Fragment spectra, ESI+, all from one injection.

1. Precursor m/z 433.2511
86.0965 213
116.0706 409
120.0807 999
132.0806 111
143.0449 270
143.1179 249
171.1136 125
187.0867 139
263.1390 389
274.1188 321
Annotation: Fragments with one fitting formula: 143.0449 C5H7N2O3+, 132.0806 C9H10N+, 120.0807 C8H10N+, 116.0706 C5H10NO2+, 86.0965 C5H12N+. Possible markers: 120.0807 (phenylalanine immonium), 86.0965 (leucine or isoleucine immonium). Candidate ion formulas, none certain: C24H37N2O3S+ (score 0.15, explains 82%). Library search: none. RT 165 s.

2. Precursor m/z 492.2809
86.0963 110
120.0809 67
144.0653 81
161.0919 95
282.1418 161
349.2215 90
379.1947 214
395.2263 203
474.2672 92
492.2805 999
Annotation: Likely formula C22H39N5O6 ([M+Na]+, ion C22H39N5NaO6+). RT 148 s.
Annotated peaks: m/z 492.2805 precursor; m/z 474.2672 C22H37N5NaO5+ loss of H2O; m/z 395.2263 C17H32N4NaO5+ loss of C5H7NO; m/z 379.1947 C16H28N4NaO5+ loss of C6H11NO; m/z 161.0919 C6H13N2O3+; m/z 144.0653 C6H10NO3+; m/z 120.0809 C8H10N+; m/z 86.0963 C5H12N+

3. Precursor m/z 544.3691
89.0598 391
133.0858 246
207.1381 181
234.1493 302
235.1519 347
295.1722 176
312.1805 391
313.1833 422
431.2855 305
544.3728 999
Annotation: Likely formula C29H51N3O5 ([M+Na]+, ion C29H51N3NaO5+). A better scan would help confirm this. RT 327 s.
Annotated peaks: m/z 544.3728 precursor; m/z 431.2855 C23H40N2NaO4+ loss of C6H11NO; m/z 312.1805 C16H26NO5+; m/z 234.1493 C14H20NO2+; m/z 207.1381 C13H19O2+

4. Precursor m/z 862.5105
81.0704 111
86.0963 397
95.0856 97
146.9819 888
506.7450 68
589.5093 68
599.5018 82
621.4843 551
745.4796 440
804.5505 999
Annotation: Fragments with one fitting formula: 95.0856 C7H11+, 86.0963 C5H12N+, 81.0704 C6H9+. Possible markers: 86.0963 (leucine or isoleucine immonium). No formula scored well. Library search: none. RT 326 s.

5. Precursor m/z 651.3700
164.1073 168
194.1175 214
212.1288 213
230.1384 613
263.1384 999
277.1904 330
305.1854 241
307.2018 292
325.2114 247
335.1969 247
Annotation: Fragments with one fitting formula: 164.1073 C10H14NO+. Candidate ion formulas, none certain: C30H55N2O13+ (score 0.15, explains 92%). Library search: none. RT 179 s.

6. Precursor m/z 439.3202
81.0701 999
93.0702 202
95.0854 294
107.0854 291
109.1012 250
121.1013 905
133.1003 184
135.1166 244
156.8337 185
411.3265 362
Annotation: Tentative composition C27H44NaO3+. RT 357 s.
Annotated peaks: m/z 135.1166 C10H15+; m/z 133.1003 C10H13+; m/z 121.1013 C9H13+; m/z 109.1012 C8H13+; m/z 107.0854 C8H11+; m/z 95.0854 C7H11+; m/z 93.0702 C7H9+; m/z 81.0701 C6H9+
Chance of each structure for C27H44O3 [M+Na]+: Calcitriol, C=C1C(=CC=C2CCCC3(C)C2CCC3C(C)CCCC(C)(C)O)CC(O)CC1O (0.25); Secalciferol, C=C1CCC(O)CC1=CC=C1CCCC2(C)C1CCC2C(C)CCC(O)C(C)(C)O (0.10); not listed (0.65)

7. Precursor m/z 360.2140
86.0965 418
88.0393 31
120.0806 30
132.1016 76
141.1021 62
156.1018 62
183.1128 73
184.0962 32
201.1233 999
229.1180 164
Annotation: Tentatively Leu-Asp-Ile, CCC(C)C(NC(=O)C(CC(=O)O)NC(=O)C(N)CC(C)C)C(=O)O or a related isomer (C16H29N3O6, [M+H]+). RT 143 s.
Annotated peaks: m/z 229.1180 C10H17N2O4+ loss of C6H13NO2; m/z 201.1233 C9H17N2O3+ loss of C7H13NO3; m/z 183.1128 C9H15N2O2+ loss of C7H15NO4; m/z 156.1018 C8H14NO2+; m/z 141.1021 C7H13N2O+; m/z 132.1016 C6H14NO2+; m/z 86.0965 C5H12N+
Chance of each structure for C16H29N3O6 [M+H]+: Ile-Asp-Ile, CCC(C)C(N)C(=O)NC(CC(=O)O)C(=O)NC(C(=O)O)C(C)CC (0.13); Leu-Asp-Ile, CCC(C)C(NC(=O)C(CC(=O)O)NC(=O)C(N)CC(C)C)C(=O)O (0.08); Ile-Asp-Leu, CCC(C)C(N)C(=O)NC(CC(=O)O)C(=O)NC(CC(C)C)C(=O)O (0.06); Leu-Asp-Leu, CC(C)CC(N)C(=O)NC(CC(=O)O)C(=O)NC(CC(C)C)C(=O)O (0.06); not listed (0.67)

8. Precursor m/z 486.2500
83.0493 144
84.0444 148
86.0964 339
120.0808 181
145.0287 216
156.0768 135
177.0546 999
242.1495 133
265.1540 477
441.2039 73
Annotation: Fragments with one fitting formula: 120.0808 C8H10N+, 86.0964 C5H12N+, 84.0444 C4H6NO+, 83.0493 C5H7O+. Possible markers: 120.0808 (phenylalanine immonium), 86.0964 (leucine or isoleucine immonium). No formula scored well. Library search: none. RT 193 s.

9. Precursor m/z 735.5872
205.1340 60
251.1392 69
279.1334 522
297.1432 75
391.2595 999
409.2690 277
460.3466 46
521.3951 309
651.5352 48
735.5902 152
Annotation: Candidate ion formulas, none certain: C43H79N2O7+ (score 0.48, explains 73%). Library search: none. RT 417 s.

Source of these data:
Organism: Zea mays
MS platform: Q-Exactive
Study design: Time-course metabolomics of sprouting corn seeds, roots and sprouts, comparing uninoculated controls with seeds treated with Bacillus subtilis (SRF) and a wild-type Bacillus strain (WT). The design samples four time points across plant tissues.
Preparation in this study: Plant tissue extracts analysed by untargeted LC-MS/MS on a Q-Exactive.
Run details: time: time point T1; treatment: uninoculated control; material: seed
Study: Corn Time Laps II
Tags: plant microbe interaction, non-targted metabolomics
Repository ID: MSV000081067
